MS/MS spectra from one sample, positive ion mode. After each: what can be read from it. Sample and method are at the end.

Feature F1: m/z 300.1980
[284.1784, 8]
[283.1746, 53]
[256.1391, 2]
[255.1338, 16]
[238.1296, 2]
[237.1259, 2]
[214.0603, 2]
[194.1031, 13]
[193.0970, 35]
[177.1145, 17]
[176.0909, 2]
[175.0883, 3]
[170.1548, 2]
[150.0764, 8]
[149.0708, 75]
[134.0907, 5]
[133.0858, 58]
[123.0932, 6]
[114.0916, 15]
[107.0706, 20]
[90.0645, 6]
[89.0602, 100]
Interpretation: Mass differences fit NH3 to 283.1746. Fragments with one fitting formula: 123.0932 C7H11N2+, 89.0602 C4H9O2+. No formula scored well. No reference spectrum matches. RT 82 s.

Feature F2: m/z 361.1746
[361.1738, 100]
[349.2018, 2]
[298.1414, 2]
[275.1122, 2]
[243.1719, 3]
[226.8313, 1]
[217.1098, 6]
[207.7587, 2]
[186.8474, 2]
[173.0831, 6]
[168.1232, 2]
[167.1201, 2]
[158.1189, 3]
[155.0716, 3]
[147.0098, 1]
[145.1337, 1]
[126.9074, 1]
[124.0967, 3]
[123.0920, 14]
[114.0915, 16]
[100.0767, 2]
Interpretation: C17H26N2NaO5+; most likely C17H26N2O5 as [M+Na]+. No structure assigned. Another ion of the same compound would help confirm this. Confidence 0.74. RT 106 s.
Fragment ions: 100.0767 = C5H10NO+ | 114.0915 = C6H12NO+ | 123.0920 = C7H11N2+ | 145.1337 = C7H17N2O+ | 158.1189 = C8H16NO2+ | 167.1201 = C9H15N2O+ | 217.1098 = C10H17O5+ | 298.1414 = C16H21NNaO3+ (loss of CH5NO2) | 361.1738 = precursor

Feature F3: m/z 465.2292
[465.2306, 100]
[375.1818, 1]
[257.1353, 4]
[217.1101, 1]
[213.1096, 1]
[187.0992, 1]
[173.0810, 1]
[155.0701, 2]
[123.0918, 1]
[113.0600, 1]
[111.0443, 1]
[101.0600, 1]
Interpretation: Best ion formula, uncertain: C21H37O11+. A better scan would help confirm this. Confidence 0.79. RT 298 s.
Fragment ions: 101.0600 = C5H9O2+ | 111.0443 = C6H7O2+ | 113.0600 = C6H9O2+ | 187.0992 = C9H15O4+ | 217.1101 = C10H17O5+ | 375.1818 = C21H27O6+ (loss of H10O5) | 465.2306 = precursor

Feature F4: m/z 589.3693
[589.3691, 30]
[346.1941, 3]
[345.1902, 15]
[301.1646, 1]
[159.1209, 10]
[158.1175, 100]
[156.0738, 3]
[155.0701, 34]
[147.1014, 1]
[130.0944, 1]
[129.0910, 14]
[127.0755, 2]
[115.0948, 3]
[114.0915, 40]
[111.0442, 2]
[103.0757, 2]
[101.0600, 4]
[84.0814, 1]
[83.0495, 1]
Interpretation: Best ion formula, uncertain: C26H54NO13+. The selected precursor is its M+1 isotope peak. Confidence 0.58. RT 181 s.

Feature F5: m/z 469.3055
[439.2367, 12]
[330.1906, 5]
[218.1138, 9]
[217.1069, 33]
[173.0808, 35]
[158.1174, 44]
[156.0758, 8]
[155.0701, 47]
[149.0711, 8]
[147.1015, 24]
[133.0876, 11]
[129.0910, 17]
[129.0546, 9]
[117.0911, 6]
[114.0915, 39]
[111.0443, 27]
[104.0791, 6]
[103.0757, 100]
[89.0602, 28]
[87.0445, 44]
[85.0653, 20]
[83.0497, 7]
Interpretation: Best ion formula, uncertain: C22H45O10+. Another ion of the same compound would help confirm this. Confidence 0.76. RT 211 s.
Fragment ions: 83.0497 = C5H7O+ | 85.0653 = C5H9O+ | 87.0445 = C4H7O2+ | 89.0602 = C4H9O2+ | 103.0757 = C5H11O2+ | 111.0443 = C6H7O2+ | 117.0911 = C6H13O2+ | 129.0546 = C6H9O3+ | 129.0910 = C7H13O2+ | 133.0876 = C6H13O3+ | 147.1015 = C7H15O3+ | 217.1069 = C10H17O5+

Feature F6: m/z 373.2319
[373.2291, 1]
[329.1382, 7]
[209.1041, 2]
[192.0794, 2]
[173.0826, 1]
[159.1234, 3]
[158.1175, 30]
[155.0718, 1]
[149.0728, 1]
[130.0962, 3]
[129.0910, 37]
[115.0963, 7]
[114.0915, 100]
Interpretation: Candidate ion formulas, none certain: C18H33N2O6+ (score 0.10, explains 76%). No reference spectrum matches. RT 36 s.

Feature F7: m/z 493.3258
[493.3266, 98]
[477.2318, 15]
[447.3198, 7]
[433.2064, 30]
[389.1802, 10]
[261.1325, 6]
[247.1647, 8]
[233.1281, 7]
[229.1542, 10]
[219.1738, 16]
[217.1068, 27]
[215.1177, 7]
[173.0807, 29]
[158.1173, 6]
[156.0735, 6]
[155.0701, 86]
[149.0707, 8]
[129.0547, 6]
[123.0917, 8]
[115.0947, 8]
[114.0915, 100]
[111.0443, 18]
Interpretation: C27H45N2O6+; most likely C27H44N2O6 as [M+H]+. No structure assigned. Confidence 0.80. RT 265 s.
Fragment ions: 111.0443 = C6H7O2+ | 114.0915 = C6H12NO+ | 123.0917 = C7H11N2+ | 129.0547 = C6H9O3+ | 149.0707 = C8H9N2O+ | 158.1173 = C8H16NO2+ | 215.1177 = C13H15N2O+ | 217.1068 = C10H17O5+ | 229.1542 = C11H21N2O3+ | 233.1281 = C13H17N2O2+ | 247.1647 = C11H23N2O4+ | 261.1325 = C12H21O6+ | 447.3198 = C26H43N2O4+ (loss of CH2O2) | 493.3266 = precursor

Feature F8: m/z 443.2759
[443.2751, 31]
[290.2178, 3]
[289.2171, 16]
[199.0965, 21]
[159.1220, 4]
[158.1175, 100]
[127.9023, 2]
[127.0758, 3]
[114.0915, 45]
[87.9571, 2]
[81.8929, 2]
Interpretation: Candidate ion formulas, none certain: C22H39N2O7+ (score 0.27, explains 77%). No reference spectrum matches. RT 42 s.

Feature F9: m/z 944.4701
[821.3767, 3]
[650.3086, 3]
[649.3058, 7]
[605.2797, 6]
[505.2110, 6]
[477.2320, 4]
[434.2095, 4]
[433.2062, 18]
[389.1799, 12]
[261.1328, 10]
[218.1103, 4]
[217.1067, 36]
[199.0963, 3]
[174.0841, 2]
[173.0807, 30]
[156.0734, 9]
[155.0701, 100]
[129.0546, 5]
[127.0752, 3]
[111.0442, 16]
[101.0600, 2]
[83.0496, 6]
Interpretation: C42H74NO22+; most likely C42H70O22 as [M+NH4]+. No structure assigned. Confidence 0.79. RT 285 s.
Fragment ions: 83.0496 = C5H7O+ | 111.0442 = C6H7O2+ | 129.0546 = C6H9O3+ | 217.1067 = C10H17O5+ | 261.1328 = C12H21O6+ | 605.2797 = C28H45O14+ | 649.3058 = C30H49O15+

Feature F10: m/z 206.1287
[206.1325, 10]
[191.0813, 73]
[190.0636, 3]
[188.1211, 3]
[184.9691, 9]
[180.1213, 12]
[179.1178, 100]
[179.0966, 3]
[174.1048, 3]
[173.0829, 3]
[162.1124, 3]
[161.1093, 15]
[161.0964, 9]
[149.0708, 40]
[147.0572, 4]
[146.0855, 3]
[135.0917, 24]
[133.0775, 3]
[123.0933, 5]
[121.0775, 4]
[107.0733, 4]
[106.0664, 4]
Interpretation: Best ion formula, uncertain: C11H16N3O+. A better scan would help confirm this. Confidence 0.75. RT 69 s.
Fragment ions: 121.0775 = C7H9N2+ (loss of C4H7NO) | 123.0933 = C7H11N2+ (loss of C4H5NO) | 135.0917 = C8H11N2+ (loss of C3H5NO) | 149.0708 = C8H9N2O+ (loss of C3H7N) | 161.1093 = C10H13N2+ (loss of CH3NO) | 179.1178 = C10H15N2O+ (loss of HCN)

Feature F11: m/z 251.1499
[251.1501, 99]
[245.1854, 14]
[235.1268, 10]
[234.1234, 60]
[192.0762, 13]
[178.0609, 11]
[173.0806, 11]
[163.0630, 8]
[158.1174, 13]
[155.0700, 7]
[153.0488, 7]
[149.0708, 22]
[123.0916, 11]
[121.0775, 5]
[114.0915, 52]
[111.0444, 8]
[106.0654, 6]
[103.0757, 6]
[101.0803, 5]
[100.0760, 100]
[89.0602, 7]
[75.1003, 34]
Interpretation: C12H19N4O2+; most likely C12H18N4O2 as [M+H]+. No structure assigned. Confidence 0.86. RT 155 s.
Fragment ions: 100.0760 = C5H10NO+ | 103.0757 = C5H11O2+ | 106.0654 = C7H8N+ | 111.0444 = C6H7O2+ | 114.0915 = C6H12NO+ | 121.0775 = C7H9N2+ | 123.0916 = C7H11N2+ | 149.0708 = C8H9N2O+ | 158.1174 = C8H16NO2+ (loss of C4H3N3) | 163.0630 = C7H7N4O+ (loss of C5H12O) | 178.0609 = C8H8N3O2+ (loss of C4H11N) | 192.0762 = C9H10N3O2+ (loss of C3H9N) | 234.1234 = C12H16N3O2+ (loss of NH3) | 251.1501 = precursor

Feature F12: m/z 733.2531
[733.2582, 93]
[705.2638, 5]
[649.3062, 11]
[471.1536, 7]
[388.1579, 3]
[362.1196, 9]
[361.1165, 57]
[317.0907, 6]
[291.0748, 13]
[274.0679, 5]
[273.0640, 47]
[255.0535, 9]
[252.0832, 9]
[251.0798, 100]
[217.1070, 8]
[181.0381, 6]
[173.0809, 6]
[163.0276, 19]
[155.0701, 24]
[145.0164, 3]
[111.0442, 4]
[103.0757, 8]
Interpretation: Candidate ion formulas, none certain: C27H45N2O21+ (score 0.12, explains 95%). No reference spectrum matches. RT 298 s.

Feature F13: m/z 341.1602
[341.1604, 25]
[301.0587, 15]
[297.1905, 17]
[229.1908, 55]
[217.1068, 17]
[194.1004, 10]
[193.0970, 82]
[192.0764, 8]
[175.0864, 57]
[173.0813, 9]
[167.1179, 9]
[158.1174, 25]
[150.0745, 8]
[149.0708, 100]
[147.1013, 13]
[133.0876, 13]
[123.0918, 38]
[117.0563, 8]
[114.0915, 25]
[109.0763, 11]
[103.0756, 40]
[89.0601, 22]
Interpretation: Best ion formula, uncertain: C18H21N4O3+. Another ion of the same compound would help confirm this. Confidence 0.60. RT 153 s.
Fragment ions: 103.0756 = C5H11O2+ | 109.0763 = C6H9N2+ | 114.0915 = C6H12NO+ | 117.0563 = C5H9O3+ | 123.0918 = C7H11N2+ | 147.1013 = C7H15O3+ | 149.0708 = C8H9N2O+ | 158.1174 = C8H16NO2+ | 167.1179 = C9H15N2O+ | 175.0864 = C10H11N2O+ | 192.0764 = C9H10N3O2+ | 193.0970 = C10H13N2O2+ | 341.1604 = precursor

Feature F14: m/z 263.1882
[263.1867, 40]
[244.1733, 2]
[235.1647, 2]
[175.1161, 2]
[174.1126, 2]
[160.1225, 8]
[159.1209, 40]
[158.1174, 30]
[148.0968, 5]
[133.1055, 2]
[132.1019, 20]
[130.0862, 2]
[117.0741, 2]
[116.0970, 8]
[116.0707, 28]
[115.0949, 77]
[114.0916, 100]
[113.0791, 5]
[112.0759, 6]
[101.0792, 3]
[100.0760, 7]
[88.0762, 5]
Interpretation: Fragments with one fitting formula: 88.0762 C4H10NO+. No formula scored well. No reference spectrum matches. RT 22 s.

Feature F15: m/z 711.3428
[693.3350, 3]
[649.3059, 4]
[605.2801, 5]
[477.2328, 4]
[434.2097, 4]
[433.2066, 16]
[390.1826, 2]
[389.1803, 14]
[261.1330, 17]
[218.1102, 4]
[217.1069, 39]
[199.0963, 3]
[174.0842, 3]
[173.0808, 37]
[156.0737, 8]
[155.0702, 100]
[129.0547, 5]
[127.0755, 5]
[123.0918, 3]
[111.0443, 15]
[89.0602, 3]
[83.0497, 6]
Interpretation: Best ion formula, uncertain: C32H55O17+. Confidence 0.55. RT 252 s.
Fragment ions: 83.0497 = C5H7O+ | 111.0443 = C6H7O2+ | 127.0755 = C7H11O2+ | 129.0547 = C6H9O3+ | 217.1069 = C10H17O5+ | 261.1330 = C12H21O6+ | 433.2066 = C20H33O10+ | 605.2801 = C28H45O14+

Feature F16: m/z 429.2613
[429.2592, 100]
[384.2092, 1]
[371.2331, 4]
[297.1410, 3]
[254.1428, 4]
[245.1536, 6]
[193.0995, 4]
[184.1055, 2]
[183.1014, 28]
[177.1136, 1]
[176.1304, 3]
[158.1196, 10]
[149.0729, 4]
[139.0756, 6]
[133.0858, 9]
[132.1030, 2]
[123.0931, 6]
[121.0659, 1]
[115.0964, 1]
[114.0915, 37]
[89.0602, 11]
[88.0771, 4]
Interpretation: Fragments with one fitting formula: 123.0931 C7H11N2+, 89.0602 C4H9O2+, 88.0771 C4H10NO+. No formula scored well. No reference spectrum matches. RT 133 s.

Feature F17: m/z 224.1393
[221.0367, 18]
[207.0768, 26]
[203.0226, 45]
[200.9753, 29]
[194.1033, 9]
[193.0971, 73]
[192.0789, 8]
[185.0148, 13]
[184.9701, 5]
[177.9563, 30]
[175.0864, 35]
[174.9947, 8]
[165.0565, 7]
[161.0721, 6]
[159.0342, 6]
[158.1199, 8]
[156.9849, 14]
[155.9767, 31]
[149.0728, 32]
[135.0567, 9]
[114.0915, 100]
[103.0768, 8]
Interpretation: C11H18N3O2+; most likely C11H17N3O2 as [M+H]+. No structure assigned. Confidence 0.72. RT 57 s.
Fragment ions: 103.0768 = C5H11O2+ | 114.0915 = C6H12NO+ | 135.0567 = C7H7N2O+ (loss of C4H11NO) | 149.0728 = C8H9N2O+ (loss of C3H9NO) | 158.1199 = C8H16NO2+ (loss of C3H2N2) | 161.0721 = C9H9N2O+ (loss of C2H9NO) | 175.0864 = C10H11N2O+ (loss of CH7NO) | 193.0971 = C10H13N2O2+ (loss of CH5N)

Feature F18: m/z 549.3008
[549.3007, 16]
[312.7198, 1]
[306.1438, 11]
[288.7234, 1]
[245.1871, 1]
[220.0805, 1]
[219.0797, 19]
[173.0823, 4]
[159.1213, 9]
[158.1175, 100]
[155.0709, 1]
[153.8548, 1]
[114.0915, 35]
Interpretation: Candidate ion formulas, none certain: C29H45N2O6S+ (score 0.13, explains 91%). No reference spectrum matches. RT 90 s.

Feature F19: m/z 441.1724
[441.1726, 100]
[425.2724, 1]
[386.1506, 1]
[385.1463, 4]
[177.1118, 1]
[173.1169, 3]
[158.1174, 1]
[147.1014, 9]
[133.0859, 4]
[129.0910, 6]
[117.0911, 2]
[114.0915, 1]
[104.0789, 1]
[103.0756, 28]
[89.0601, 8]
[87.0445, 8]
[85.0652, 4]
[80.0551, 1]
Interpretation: Best ion formula, uncertain: C19H30NaO10+. Another ion of the same compound would help confirm this. Confidence 0.69. RT 209 s.
Fragment ions: 85.0652 = C5H9O+ | 87.0445 = C4H7O2+ | 89.0601 = C4H9O2+ | 103.0756 = C5H11O2+ | 117.0911 = C6H13O2+ | 129.0910 = C7H13O2+ | 133.0859 = C6H13O3+ | 147.1014 = C7H15O3+ | 173.1169 = C9H17O3+ | 177.1118 = C8H17O4+ | 385.1463 = C16H26NaO9+ (loss of C3H4O) | 441.1726 = precursor

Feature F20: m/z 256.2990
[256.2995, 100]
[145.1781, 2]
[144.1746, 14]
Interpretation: Ion formula C17H38N+; adduct and structure open. Confidence 1.00. RT 356 s.
Fragment ions: 144.1746 = C9H22N+ | 256.2995 = precursor

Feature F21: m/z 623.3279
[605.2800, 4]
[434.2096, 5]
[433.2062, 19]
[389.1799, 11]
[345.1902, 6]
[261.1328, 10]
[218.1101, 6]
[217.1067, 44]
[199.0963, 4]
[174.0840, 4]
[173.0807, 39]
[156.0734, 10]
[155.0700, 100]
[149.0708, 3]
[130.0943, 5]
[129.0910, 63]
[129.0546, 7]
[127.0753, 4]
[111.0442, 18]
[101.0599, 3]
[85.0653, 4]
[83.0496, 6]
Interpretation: Best ion formula, uncertain: C29H51O14+. Another ion of the same compound would help confirm this. Confidence 0.89. RT 307 s.
Fragment ions: 83.0496 = C5H7O+ | 111.0442 = C6H7O2+ | 129.0546 = C6H9O3+ | 129.0910 = C7H13O2+ | 217.1067 = C10H17O5+ | 261.1328 = C12H21O6+ | 345.1902 = C17H29O7+ | 389.1799 = C18H29O9+ | 433.2062 = C20H33O10+

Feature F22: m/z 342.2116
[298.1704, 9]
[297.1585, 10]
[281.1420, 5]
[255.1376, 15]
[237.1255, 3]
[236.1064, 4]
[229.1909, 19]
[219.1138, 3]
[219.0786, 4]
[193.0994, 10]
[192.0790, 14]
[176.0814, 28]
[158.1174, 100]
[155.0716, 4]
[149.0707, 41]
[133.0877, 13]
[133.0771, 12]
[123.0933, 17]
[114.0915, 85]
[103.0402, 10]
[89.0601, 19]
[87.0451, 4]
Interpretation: Fragments with one fitting formula: 123.0933 C7H11N2+, 89.0601 C4H9O2+. Candidate ion formulas, none certain: C15H28N5O4+ (score 0.14, explains 91%). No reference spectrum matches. RT 92 s.

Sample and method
Sample origin: Homo sapiens
Acquired on: Q Exactive
Study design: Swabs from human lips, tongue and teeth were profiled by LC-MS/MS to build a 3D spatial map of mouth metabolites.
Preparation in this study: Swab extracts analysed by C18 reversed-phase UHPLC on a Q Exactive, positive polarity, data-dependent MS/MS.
Material: mouth swab
Method: C18 RP-UHPLC, Q Exactive, positive mode
Data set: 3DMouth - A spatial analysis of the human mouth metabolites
Keywords: Human, Swab, Mouth, Teeth
Repository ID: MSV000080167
